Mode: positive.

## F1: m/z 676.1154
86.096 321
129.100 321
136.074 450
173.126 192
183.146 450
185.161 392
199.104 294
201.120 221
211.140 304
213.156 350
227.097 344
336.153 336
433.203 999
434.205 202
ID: By mass alone: 86.096 C5H12N+. Often a marker: 86.096 (leucine or isoleucine immonium); isomers are possible. Retention 3.9 min.

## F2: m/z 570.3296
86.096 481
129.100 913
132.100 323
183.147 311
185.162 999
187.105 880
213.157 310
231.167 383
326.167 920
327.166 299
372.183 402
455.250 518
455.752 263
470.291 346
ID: Ion formula probably C29H48NO10+. The call may need more than this one scan. Much of the strong signal is not assigned to this ion. Retention 3.7 min.

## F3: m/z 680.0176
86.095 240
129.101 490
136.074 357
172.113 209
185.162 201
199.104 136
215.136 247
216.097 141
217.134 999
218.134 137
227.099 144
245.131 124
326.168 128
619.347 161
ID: By mass alone: 86.095 C5H12N+. Often a marker: 86.095 (leucine or isoleucine immonium); isomers are possible. Retention 3.7 min.

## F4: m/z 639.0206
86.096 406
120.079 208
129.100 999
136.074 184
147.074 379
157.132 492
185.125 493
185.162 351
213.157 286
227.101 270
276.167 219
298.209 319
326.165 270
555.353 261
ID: By mass alone: 86.096 C5H12N+. Often a marker: 86.096 (leucine or isoleucine immonium); isomers are possible. Retention 3.7 min.

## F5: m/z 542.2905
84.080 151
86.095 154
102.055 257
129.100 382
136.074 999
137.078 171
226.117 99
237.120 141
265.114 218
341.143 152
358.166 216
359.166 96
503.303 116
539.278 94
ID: By mass alone: 102.055 C4H8NO2+, 86.095 C5H12N+, 84.080 C5H10N+. Often a marker: 86.095 (leucine or isoleucine immonium), 84.080 (lysine or pipecolate immonium); isomers are possible. Retention 4.1 min.

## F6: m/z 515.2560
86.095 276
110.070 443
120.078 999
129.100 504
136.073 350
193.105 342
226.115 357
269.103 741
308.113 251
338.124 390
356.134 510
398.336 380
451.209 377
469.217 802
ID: Neutral losses: C2H6O to 469.217. By mass alone: 86.095 C5H12N+. Often a marker: 86.095 (leucine or isoleucine immonium); isomers are possible. Retention 3.7 min.

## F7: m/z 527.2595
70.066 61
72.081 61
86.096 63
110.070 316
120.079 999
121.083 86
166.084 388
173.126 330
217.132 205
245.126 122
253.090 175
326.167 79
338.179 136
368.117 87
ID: By mass alone: 86.096 C5H12N+, 72.081 C4H10N+, 70.066 C4H8N+. Retention 4.2 min.

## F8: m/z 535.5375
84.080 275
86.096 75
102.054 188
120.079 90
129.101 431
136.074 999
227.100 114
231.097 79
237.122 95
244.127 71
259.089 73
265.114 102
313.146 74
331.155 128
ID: By mass alone: 102.054 C4H8NO2+, 86.096 C5H12N+, 84.080 C5H10N+. Often a marker: 84.080 (lysine or pipecolate immonium); isomers are possible. Retention 4.1 min.

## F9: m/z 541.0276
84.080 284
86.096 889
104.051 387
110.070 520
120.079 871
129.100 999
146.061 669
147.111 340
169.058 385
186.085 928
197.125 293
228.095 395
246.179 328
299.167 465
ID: By mass alone: 86.096 C5H12N+, 84.080 C5H10N+. Often a marker: 86.096 (leucine or isoleucine immonium), 84.080 (lysine or pipecolate immonium); isomers are possible. Retention 4.0 min.

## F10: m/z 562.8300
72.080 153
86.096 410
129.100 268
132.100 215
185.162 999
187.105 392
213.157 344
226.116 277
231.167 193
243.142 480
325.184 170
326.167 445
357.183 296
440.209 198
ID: By mass alone: 86.096 C5H12N+, 72.080 C4H10N+. Often a marker: 86.096 (leucine or isoleucine immonium); isomers are possible. Retention 3.7 min.

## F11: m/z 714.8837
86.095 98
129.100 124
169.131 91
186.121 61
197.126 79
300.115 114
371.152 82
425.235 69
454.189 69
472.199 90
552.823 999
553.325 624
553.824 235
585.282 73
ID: By mass alone: 86.095 C5H12N+. Retention 3.9 min.

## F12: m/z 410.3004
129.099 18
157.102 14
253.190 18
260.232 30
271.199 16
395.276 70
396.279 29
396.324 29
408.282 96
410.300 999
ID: Ranked ion formulas (unconfirmed): C22H40N3O4+ (score 0.34, explains 70%). Retention 4.0 min.

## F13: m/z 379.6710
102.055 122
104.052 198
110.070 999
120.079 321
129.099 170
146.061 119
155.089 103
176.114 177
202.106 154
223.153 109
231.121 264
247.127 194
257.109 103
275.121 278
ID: By mass alone: 102.055 C4H8NO2+. Retention 3.6 min.

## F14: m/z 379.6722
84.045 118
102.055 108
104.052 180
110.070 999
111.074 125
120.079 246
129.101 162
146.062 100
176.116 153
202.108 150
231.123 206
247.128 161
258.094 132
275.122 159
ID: By mass alone: 102.055 C4H8NO2+, 84.045 C4H6NO+. Retention 3.6 min.

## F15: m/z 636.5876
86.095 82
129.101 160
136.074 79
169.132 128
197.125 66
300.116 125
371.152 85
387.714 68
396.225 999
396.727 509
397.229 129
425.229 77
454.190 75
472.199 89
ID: By mass alone: 86.095 C5H12N+. Retention 3.6 min.

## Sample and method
Organism or sample type: Solanum tuberosum
Acquired on: maXis
Preparation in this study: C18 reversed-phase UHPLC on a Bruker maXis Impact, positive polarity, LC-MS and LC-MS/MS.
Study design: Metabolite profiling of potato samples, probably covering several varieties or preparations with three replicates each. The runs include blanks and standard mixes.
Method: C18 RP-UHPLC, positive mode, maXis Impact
Title: Food potato 2018
